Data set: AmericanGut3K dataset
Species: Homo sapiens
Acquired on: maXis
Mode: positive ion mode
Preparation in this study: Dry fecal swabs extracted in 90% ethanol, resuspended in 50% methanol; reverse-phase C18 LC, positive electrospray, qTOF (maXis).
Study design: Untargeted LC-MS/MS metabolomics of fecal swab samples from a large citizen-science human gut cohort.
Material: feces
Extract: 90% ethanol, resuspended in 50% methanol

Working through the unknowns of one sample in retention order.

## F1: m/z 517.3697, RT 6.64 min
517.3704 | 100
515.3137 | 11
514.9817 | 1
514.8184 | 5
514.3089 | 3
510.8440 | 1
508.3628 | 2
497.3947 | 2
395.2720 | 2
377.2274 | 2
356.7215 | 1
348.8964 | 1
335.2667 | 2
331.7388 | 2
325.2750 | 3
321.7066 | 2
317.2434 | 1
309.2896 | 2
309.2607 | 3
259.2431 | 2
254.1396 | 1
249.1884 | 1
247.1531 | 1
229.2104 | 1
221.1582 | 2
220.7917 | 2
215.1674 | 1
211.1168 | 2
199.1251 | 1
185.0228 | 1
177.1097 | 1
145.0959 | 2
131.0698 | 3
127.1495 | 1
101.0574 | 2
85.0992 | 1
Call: Best ion formula, uncertain: C28H53O8+. A better scan would help confirm this.

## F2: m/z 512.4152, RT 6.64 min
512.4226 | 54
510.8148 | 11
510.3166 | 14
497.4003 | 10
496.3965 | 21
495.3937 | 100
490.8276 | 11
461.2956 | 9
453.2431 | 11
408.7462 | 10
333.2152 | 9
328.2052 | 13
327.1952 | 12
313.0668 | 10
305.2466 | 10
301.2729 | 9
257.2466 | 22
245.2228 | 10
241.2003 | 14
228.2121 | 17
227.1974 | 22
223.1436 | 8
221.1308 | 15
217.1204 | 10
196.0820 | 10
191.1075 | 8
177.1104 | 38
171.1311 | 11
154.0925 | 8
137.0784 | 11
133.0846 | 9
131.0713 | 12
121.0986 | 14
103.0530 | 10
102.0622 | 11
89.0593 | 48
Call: Fragments with one fitting formula: 103.0530 C8H7+, 89.0593 C4H9O2+. Often a marker: 89.0593 (polyethylene glycol unit); isomers are possible.

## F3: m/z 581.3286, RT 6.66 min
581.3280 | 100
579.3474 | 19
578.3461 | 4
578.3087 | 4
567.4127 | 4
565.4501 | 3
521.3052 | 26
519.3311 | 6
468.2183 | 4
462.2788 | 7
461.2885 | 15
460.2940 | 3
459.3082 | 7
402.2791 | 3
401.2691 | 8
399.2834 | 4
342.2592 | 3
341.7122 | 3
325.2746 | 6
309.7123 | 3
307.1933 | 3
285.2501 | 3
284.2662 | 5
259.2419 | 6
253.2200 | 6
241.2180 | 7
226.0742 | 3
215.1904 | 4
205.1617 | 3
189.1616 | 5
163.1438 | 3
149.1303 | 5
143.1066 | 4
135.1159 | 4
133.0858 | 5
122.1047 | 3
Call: Best ion formula, uncertain: C31H49O10+. A better scan would help confirm this.

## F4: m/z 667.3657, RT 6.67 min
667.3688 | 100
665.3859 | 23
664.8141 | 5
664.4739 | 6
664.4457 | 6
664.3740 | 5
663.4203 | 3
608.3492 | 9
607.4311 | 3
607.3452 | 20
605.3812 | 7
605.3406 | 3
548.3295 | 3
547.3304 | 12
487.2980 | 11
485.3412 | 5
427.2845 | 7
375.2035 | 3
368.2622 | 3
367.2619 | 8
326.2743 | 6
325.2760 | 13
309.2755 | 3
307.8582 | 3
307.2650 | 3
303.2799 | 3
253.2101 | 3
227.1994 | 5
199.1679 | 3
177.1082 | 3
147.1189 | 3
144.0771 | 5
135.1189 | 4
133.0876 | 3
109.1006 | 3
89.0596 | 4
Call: Neutral losses: C6H12O6 to 487.2980. Fragments with one fitting formula: 109.1006 C8H13+, 89.0596 C4H9O2+. Often a marker: 89.0596 (polyethylene glycol unit); isomers are possible.

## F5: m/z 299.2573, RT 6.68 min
299.2565 | 100 (C18H35O3+ precursor)
297.2986 | 3
297.2318 | 4
282.2463 | 5
281.2470 | 36 (C18H33O2+)
263.2340 | 12 (C18H31O+)
254.2624 | 5
253.2535 | 15
245.2261 | 14 (C18H29+)
240.2349 | 10
235.2394 | 5 (C17H31+)
221.2245 | 3 (C16H29+)
203.1766 | 4
193.1564 | 4
185.1599 | 3
181.1611 | 8
179.1786 | 4 (C13H23+)
167.1465 | 5
165.1613 | 5
165.1261 | 5
161.1283 | 4
157.1225 | 5
155.1076 | 4
143.1036 | 4
141.1256 | 41 (C9H17O+)
139.1469 | 4 (C10H19+)
137.1265 | 3
133.0983 | 4
125.1322 | 9 (C9H17+)
123.1166 | 7 (C9H15+)
115.0807 | 3
111.1157 | 11 (C8H15+)
109.1008 | 12 (C8H13+)
97.1010 | 8 (C7H13+)
83.0837 | 7
81.0698 | 7 (C6H9+)
Call: C18H35O3+; most likely C18H34O3 as [M+H]+. No structure assigned. Confidence 0.84.
Possible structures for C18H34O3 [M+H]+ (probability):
  10-Oxooctadecanoic acid, CCCCCCCCC(=O)CCCCCCCCC(=O)O 0.25
  FA 18:1+1O, CCCCCCCCC1OC1CCCCCCCC(=O)O 0.05
  not listed 0.70

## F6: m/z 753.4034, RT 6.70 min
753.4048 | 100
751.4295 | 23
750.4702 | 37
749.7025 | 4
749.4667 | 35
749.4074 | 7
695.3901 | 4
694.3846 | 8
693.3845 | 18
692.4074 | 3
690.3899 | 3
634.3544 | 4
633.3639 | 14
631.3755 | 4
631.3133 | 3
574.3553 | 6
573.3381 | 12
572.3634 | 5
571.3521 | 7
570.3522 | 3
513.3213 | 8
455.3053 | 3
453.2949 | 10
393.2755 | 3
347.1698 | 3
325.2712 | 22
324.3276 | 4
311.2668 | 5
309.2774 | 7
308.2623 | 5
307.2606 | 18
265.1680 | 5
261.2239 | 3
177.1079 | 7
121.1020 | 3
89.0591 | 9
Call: Neutral losses: C6H12O6 to 573.3381. Fragments with one fitting formula: 89.0591 C4H9O2+. Often a marker: 89.0591 (polyethylene glycol unit); isomers are possible.

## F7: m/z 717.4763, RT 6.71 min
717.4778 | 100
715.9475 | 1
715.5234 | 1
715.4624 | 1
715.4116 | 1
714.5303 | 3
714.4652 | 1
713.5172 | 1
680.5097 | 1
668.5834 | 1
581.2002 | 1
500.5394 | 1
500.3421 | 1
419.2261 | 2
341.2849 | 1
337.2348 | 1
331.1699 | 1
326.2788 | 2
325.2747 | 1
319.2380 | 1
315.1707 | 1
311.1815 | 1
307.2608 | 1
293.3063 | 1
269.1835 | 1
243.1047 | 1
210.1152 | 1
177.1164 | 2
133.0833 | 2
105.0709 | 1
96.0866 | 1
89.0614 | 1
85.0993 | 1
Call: Best ion formula, uncertain: C38H69O12+. A better scan would help confirm this.

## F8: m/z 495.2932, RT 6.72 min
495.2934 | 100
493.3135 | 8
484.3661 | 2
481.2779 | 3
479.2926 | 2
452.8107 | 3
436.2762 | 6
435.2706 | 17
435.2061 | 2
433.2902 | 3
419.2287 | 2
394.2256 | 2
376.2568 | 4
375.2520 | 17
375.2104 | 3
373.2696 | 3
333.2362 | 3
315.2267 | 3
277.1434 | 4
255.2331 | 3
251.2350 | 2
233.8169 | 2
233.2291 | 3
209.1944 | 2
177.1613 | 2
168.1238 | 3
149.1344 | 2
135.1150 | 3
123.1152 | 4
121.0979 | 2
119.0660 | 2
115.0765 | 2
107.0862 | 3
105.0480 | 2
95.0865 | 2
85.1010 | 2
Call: Neutral losses: C2H4O2 to 435.2706, C6H10O5 to 333.2362, C6H12O6 to 315.2267. Fragments with one fitting formula: 123.1152 C9H15+, 85.1010 C6H13+.

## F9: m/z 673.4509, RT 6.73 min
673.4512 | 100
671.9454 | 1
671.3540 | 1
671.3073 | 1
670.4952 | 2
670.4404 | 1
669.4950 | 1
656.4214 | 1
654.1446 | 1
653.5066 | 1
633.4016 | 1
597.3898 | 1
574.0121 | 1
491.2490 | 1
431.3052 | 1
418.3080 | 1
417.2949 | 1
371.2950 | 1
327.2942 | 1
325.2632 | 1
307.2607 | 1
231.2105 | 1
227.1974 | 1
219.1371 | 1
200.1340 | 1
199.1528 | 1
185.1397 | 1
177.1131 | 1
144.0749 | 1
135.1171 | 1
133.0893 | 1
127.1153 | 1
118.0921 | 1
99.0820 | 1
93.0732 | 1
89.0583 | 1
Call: Best ion formula, uncertain: C36H65O11+. A better scan would help confirm this.

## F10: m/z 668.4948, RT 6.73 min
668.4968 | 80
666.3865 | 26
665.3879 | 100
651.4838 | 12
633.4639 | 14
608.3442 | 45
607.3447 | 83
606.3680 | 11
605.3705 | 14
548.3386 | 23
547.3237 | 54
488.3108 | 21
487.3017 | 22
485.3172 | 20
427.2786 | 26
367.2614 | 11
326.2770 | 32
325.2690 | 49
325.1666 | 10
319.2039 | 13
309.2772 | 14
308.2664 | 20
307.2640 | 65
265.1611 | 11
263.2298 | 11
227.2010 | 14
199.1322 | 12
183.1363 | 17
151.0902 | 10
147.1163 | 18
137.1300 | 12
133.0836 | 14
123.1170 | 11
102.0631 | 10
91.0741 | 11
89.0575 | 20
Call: Best ion formula, uncertain: C34H70NO11+. The call may need more than this one scan.

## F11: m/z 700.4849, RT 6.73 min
700.4818 | 91 (C34H70NO13+ precursor)
698.4550 | 7
698.3711 | 22
697.4485 | 10
697.3845 | 33
663.0519 | 4
641.4169 | 5
639.3499 | 5
638.3527 | 6
637.3592 | 8
586.2834 | 4
581.3042 | 5
577.3698 | 5
577.3262 | 5
560.2908 | 4
543.3036 | 4
521.2737 | 4
519.2798 | 4
485.3025 | 5
353.2069 | 5 (C23H29O3+)
337.2318 | 6
333.2154 | 4
323.2825 | 4
308.2635 | 4
301.8469 | 4
297.1578 | 4
255.2221 | 5
247.2096 | 4
228.2037 | 19
227.2538 | 6
227.1995 | 100 (C14H27O2+)
222.1394 | 4
133.0854 | 8 (C6H13O3+)
102.0699 | 4
89.0588 | 19 (C4H9O2+)
87.0423 | 14
Call: Tentatively CCCCCCCCCCCC(=O)OCCOCCOCCOCCOCCOCCOCCOCCOCCOCCOC(C)=O or a related isomer (C34H66O13, [M+NH4]+). A better scan would help confirm this. Confidence 0.69.
Possible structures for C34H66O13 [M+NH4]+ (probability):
  CCCCCCCCCCCC(=O)OCCOCCOCCOCCOCCOCCOCCOCCOCCOCCOC(C)=O 0.69
  CCCCCCCCCCCC(=O)OCCOCCOCCOCCOCCOCCOCCOCCOCCOCCC(=O)OC 0.03
  not listed 0.28

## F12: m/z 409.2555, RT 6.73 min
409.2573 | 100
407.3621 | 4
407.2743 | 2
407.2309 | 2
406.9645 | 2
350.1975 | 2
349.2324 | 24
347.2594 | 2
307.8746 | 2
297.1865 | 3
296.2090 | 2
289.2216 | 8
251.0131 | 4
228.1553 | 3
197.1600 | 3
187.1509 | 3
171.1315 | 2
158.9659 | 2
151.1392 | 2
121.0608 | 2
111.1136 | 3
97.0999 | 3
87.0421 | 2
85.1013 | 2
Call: Neutral losses: C2H4O2 to 349.2324. Fragments with one fitting formula: 97.0999 C7H13+, 85.1013 C6H13+.

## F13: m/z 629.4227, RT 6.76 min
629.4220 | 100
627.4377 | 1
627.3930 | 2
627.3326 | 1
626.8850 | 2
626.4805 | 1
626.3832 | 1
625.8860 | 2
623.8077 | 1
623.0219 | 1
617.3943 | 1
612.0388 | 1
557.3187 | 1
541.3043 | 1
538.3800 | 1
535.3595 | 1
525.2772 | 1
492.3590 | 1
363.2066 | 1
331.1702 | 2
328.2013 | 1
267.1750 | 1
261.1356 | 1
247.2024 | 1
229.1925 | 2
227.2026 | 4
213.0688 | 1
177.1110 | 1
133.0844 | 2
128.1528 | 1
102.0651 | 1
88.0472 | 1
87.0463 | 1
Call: Best ion formula, uncertain: C34H61O10+. A better scan would help confirm this.

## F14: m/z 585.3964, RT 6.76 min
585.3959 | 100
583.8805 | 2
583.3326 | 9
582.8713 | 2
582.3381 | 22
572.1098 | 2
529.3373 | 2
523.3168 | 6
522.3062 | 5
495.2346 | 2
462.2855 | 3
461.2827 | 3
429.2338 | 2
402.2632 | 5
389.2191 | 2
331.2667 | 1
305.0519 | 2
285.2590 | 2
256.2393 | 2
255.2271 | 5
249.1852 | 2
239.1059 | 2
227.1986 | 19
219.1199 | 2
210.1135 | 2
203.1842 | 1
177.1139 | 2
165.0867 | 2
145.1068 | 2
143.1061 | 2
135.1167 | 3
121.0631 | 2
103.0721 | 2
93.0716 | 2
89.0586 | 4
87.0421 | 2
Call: Best ion formula, uncertain: C30H58NaO9+. The call may need more than this one scan.

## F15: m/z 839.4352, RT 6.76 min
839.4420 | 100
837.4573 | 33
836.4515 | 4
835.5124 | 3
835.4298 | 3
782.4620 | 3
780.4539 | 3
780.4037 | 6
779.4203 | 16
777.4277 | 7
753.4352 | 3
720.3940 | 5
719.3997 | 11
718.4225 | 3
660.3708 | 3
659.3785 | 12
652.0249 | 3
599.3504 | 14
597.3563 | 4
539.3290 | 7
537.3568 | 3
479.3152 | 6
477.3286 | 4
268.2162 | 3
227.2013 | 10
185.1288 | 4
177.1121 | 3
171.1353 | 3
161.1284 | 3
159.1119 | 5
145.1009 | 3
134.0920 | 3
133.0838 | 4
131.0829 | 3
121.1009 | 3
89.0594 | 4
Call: Fragments with one fitting formula: 145.1009 C11H13+, 121.1009 C9H13+, 89.0594 C4H9O2+.

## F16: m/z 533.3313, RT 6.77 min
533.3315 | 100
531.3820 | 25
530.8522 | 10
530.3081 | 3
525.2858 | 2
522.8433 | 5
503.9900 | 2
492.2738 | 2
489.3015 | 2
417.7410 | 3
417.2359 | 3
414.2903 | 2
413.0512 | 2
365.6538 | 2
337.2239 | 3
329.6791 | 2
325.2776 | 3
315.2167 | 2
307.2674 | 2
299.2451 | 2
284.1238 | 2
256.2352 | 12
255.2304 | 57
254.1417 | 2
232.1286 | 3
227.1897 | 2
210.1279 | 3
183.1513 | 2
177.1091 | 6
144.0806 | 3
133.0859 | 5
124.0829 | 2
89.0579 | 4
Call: Fragments with one fitting formula: 144.0806 C10H10N+, 133.0859 C6H13O3+.
